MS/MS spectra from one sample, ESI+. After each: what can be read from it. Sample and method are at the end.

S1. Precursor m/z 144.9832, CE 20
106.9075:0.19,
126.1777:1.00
Ion formula probably C5H2N2NaS+. A better scan would help confirm this. Much of the strong signal is not assigned to this ion. Eluted at 13.2 min.

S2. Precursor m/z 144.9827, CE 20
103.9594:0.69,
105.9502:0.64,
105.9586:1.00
Ion formula probably C5H2N2NaS+. A better scan would help confirm this. Much of the strong signal is not assigned to this ion. Eluted at 13.2 min.

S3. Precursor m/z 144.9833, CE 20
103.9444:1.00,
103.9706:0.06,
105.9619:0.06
Likely inorganic or metal-containing ion. A better scan would help confirm this. (p = 0.74). Eluted at 13.2 min.

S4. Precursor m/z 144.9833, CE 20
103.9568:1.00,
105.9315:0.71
Ion formula probably C5H2N2NaS+. A better scan would help confirm this. Much of the strong signal is not assigned to this ion. Eluted at 13.2 min.

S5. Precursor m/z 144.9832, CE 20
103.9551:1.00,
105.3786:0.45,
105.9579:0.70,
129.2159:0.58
Ion formula probably C5H2N2NaS+. A better scan would help confirm this. Much of the strong signal is not assigned to this ion. Eluted at 13.3 min.

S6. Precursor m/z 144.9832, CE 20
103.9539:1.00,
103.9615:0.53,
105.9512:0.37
Ion formula probably C5H2N2NaS+. A better scan would help confirm this. Much of the strong signal is not assigned to this ion. Eluted at 13.3 min.

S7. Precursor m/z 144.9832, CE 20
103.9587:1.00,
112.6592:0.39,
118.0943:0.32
Ion formula probably C5H2N2NaS+. A better scan would help confirm this. Much of the strong signal is not assigned to this ion. Eluted at 13.3 min.

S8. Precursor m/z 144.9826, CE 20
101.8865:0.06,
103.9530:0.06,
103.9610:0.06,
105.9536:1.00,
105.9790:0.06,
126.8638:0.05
Ion formula probably C5H2N2NaS+. A better scan would help confirm this. Much of the strong signal is not assigned to this ion. Eluted at 13.3 min.

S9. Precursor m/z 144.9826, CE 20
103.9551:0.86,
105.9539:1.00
Ion formula probably C5H2N2NaS+. A better scan would help confirm this. Much of the strong signal is not assigned to this ion. Eluted at 13.3 min.

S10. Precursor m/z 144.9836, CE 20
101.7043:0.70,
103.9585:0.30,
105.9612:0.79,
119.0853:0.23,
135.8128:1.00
Ion formula probably C5H2N2NaS+. A better scan would help confirm this. Much of the strong signal is not assigned to this ion. Eluted at 13.3 min.

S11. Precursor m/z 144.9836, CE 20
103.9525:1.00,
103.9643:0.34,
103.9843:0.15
Ion formula probably C5H2N2NaS+. A better scan would help confirm this. Much of the strong signal is not assigned to this ion. Eluted at 13.3 min.

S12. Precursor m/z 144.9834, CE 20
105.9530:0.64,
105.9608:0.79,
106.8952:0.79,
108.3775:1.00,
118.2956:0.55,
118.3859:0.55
Likely inorganic or metal-containing ion. (p = 0.80). Eluted at 13.3 min.

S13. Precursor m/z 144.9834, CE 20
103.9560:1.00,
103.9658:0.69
Ion formula probably C5H2N2NaS+. A better scan would help confirm this. Much of the strong signal is not assigned to this ion. Eluted at 13.3 min.

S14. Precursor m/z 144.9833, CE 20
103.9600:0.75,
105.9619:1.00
Ion formula probably C5H2N2NaS+. A better scan would help confirm this. Much of the strong signal is not assigned to this ion. Eluted at 13.3 min.

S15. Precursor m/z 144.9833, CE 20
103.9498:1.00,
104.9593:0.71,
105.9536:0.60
Ion formula probably C5H2N2NaS+. A better scan would help confirm this. Much of the strong signal is not assigned to this ion. Eluted at 13.3 min.

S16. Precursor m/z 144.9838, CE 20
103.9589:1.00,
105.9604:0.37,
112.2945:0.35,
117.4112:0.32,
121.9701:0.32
Ion formula probably C5H2N2NaS+. A better scan would help confirm this. Much of the strong signal is not assigned to this ion. Eluted at 13.3 min.

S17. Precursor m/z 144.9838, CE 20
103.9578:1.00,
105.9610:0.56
Ion formula probably C5H2N2NaS+. A better scan would help confirm this. Much of the strong signal is not assigned to this ion. Eluted at 13.3 min.

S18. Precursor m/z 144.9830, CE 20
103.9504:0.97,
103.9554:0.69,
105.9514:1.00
Likely inorganic or metal-containing ion. (p = 0.80). Eluted at 13.3 min.

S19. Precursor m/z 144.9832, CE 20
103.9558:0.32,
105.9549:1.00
Ion formula probably C5H2N2NaS+. A better scan would help confirm this. Much of the strong signal is not assigned to this ion. Eluted at 13.3 min.

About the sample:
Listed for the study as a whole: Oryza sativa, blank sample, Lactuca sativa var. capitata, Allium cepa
Mass spectrometer: Waters Xevo G2 Q-Tof
Run details: organism: Oryza sativa; tissue: caryopsis; cultivar: Tachisuzuka
Study: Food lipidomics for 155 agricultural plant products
